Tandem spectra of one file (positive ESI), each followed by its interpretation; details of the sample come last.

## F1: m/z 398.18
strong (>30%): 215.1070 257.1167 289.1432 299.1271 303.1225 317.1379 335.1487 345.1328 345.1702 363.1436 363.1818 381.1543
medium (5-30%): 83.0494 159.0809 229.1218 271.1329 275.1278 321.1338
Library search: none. No formula scored well. RT = 322 s

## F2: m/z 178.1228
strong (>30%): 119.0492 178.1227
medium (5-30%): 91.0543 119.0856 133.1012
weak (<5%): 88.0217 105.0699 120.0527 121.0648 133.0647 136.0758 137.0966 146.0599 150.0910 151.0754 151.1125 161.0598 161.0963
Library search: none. No formula scored well. Small ions: 133.1012 C10H13+, 119.0856 C9H11+, 105.0699 C8H9+, 91.0543 C7H7+. RT = 323 s

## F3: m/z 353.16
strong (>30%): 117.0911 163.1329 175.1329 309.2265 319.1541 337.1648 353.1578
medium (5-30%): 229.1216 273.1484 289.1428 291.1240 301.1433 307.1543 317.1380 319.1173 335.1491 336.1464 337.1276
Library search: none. No formula scored well. Small ions: 163.1329 C8H19O3+. RT = 323 s

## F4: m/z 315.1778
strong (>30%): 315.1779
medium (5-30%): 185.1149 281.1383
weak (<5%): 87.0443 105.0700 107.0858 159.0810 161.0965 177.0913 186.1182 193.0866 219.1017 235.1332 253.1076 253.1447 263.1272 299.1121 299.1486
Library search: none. No formula scored well. Small ions: 107.0858 C8H11+, 105.0700 C8H9+, 87.0443 C4H7O2+. RT = 323 s

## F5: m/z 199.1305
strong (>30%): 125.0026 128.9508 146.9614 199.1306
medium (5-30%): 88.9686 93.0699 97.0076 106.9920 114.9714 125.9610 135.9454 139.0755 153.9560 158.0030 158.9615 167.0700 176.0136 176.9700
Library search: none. No formula scored well. RT = 324 s

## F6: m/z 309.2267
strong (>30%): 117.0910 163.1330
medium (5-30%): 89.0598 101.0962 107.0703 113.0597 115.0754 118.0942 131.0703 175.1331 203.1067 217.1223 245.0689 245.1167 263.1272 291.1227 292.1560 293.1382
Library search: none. No formula scored well. Small ions: 163.1330 C8H19O3+, 107.0703 C4H11O3+, 89.0598 C4H9O2+. RT = 324 s

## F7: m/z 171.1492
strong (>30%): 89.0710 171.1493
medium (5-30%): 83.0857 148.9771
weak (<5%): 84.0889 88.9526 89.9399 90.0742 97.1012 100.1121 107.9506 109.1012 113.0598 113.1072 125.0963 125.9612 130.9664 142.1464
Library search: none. No formula scored well. Small ions: 89.0710 C3H9N2O+, 83.0857 C6H11+. RT = 325 s

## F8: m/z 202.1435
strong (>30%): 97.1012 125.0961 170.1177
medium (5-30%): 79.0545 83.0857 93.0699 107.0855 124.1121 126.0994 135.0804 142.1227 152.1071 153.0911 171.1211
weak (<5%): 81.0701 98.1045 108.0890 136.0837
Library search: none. No formula scored well. Small ions: 124.1121 C8H14N+, 97.1012 C7H13+, 83.0857 C6H11+. RT = 325 s

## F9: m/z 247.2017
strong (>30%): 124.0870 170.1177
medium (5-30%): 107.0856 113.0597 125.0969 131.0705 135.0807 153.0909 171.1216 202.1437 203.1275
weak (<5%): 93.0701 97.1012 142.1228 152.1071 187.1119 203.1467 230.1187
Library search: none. No formula scored well. RT = 327 s

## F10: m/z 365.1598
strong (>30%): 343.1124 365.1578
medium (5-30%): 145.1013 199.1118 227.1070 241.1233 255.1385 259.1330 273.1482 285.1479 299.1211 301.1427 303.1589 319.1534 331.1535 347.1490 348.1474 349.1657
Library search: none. No formula scored well. Small ions: 145.1013 C11H13+. RT = 327 s

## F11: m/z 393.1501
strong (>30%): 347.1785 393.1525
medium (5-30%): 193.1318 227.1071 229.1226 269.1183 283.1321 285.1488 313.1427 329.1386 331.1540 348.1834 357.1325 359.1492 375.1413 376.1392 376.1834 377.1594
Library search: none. No formula scored well. RT = 327 s

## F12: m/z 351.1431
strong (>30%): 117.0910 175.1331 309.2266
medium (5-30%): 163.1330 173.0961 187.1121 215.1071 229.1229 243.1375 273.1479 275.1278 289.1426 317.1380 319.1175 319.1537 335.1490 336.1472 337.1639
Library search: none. No formula scored well. Small ions: 163.1330 C8H19O3+. RT = 329 s

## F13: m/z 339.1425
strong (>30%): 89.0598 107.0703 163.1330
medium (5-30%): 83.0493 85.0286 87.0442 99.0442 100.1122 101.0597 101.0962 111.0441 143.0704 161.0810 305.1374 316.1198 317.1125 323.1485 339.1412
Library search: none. No formula scored well. Small ions: 163.1330 C8H19O3+, 107.0703 C4H11O3+, 100.1122 C6H14N+, 89.0598 C4H9O2+, 87.0442 C4H7O2+, 85.0286 C4H5O2+. RT = 331 s

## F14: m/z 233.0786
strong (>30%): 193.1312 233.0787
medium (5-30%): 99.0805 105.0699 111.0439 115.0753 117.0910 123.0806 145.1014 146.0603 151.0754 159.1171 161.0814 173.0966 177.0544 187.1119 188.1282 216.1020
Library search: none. No formula scored well. Small ions: 105.0699 C8H9+. RT = 331 s

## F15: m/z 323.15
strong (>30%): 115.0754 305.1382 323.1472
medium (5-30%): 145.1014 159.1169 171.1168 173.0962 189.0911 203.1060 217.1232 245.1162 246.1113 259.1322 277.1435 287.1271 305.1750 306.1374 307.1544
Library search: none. No formula scored well. Small ions: 159.1169 C12H15+, 145.1014 C11H13+. RT = 331 s

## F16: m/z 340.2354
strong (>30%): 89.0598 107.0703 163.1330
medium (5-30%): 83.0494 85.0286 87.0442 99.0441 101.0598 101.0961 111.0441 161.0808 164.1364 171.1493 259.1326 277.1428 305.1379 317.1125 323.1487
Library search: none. No formula scored well. Small ions: 163.1330 C8H19O3+, 107.0703 C4H11O3+, 89.0598 C4H9O2+, 87.0442 C4H7O2+, 85.0286 C4H5O2+. RT = 332 s

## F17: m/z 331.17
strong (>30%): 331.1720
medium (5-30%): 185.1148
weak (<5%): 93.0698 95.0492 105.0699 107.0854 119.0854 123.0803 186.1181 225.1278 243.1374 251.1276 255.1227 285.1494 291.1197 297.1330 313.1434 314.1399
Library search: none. No formula scored well. Small ions: 119.0854 C9H11+, 107.0854 C8H11+, 105.0699 C8H9+, 93.0698 C7H9+. RT = 334 s

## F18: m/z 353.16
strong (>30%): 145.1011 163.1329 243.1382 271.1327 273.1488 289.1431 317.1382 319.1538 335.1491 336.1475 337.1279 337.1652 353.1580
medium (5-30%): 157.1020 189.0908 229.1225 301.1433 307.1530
Likely calcium adduct ion: CaC12H29N2O7+. (p = 0.67). RT = 335 s

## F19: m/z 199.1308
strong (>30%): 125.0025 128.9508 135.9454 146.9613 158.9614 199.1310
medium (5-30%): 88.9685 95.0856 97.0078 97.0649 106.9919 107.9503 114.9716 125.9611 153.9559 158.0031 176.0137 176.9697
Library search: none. No formula scored well. RT = 336 s

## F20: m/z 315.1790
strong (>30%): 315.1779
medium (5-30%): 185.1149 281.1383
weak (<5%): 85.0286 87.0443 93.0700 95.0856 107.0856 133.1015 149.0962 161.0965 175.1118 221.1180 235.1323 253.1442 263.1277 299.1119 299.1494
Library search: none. No formula scored well. Small ions: 133.1015 C10H13+, 107.0856 C8H11+, 95.0856 C7H11+, 93.0700 C7H9+, 87.0443 C4H7O2+, 85.0286 C4H5O2+. RT = 336 s

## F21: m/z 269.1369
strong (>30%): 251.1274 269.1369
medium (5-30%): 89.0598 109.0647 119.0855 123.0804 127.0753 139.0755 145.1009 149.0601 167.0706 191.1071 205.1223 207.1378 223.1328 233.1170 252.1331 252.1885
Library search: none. No formula scored well. Small ions: 119.0855 C9H11+, 89.0598 C4H9O2+. RT = 336 s

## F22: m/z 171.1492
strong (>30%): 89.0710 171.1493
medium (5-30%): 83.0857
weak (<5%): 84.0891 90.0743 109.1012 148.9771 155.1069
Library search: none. No formula scored well. Small ions: 89.0710 C3H9N2O+, 83.0857 C6H11+. RT = 337 s

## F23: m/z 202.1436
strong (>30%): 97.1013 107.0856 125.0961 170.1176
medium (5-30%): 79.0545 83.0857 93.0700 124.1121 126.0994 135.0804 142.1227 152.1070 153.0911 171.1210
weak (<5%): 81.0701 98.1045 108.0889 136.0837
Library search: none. No formula scored well. Small ions: 124.1121 C8H14N+, 97.1013 C7H13+, 83.0857 C6H11+. RT = 337 s

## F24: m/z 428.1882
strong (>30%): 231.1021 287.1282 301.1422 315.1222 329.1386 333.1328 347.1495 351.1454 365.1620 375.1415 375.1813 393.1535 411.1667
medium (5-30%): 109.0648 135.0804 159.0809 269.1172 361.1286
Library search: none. No formula scored well. RT = 337 s

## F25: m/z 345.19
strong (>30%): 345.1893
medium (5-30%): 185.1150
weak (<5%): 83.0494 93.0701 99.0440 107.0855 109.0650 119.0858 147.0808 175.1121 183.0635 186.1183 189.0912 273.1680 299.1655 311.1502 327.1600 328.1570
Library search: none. No formula scored well. Small ions: 119.0858 C9H11+, 107.0855 C8H11+, 93.0701 C7H9+. RT = 338 s

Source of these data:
Source given for the study: environmental samples
MS platform: Q Exactive
Preparation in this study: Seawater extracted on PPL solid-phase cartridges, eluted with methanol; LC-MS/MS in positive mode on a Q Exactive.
Material: seawater dissolved organic matter
Extract: PPL solid-phase extraction
Method: positive mode
Title: Marine DOM Hawaii K-Bay Survey
Repository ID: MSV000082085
